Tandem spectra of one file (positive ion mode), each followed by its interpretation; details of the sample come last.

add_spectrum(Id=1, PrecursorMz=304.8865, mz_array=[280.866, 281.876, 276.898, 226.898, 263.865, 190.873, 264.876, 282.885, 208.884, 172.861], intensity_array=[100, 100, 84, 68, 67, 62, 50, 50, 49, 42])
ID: Reads as inorganic or metal-containing ion. Confidence 0.65. Elutes at 15.0 min.

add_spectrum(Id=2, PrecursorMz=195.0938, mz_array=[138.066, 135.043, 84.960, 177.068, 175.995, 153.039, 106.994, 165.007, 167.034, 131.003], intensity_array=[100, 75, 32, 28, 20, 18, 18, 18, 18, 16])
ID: Formula: undetermined. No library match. Elutes at 1.3 min.

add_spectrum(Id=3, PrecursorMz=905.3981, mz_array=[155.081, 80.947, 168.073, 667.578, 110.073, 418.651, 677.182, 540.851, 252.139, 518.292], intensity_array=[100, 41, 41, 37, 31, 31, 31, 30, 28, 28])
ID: By mass alone: 155.081 C7H11N2O2+. Formula: undetermined. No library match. Elutes at 3.9 min.

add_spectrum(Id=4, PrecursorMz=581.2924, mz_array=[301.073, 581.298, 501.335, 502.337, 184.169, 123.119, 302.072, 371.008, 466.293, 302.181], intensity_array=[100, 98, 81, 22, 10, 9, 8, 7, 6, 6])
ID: Neutral losses: SO3 to 501.335. Ranked ion formulas (unconfirmed): C26H49N2O8S2+ (score 0.10, explains 62%). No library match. Elutes at 2.7 min.

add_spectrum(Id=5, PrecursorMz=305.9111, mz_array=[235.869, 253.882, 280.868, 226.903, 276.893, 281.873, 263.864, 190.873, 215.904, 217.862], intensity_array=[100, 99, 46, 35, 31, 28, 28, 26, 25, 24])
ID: Reads as inorganic or metal-containing ion. Confidence 0.65. Elutes at 15.0 min.

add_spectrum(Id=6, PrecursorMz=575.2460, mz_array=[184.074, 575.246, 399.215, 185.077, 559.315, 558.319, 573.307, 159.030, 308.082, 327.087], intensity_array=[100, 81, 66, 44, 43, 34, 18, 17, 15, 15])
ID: Neutral losses: C6H8O6 to 399.215. Formula: undetermined. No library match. Elutes at 5.6 min.

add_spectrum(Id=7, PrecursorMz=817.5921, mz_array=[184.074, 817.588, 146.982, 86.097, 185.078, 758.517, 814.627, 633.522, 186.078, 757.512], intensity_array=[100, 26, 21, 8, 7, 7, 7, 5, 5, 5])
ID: Tentatively the lipid PC O-40:8 (C48H82NO7P, [M+H]+). The selected precursor is its M+1 isotope peak. Confidence 0.64. Elutes at 14.2 min.

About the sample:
Organism: Homo sapiens
Mass spectrometer: maXis 4G
Preparation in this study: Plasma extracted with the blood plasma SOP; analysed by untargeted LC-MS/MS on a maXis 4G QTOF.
Clinical group: healthy
Material: blood plasma
Study: Nobel twin study blood plasma
Keywords: blood, serum, twins, NAFLD, Cirrhosis
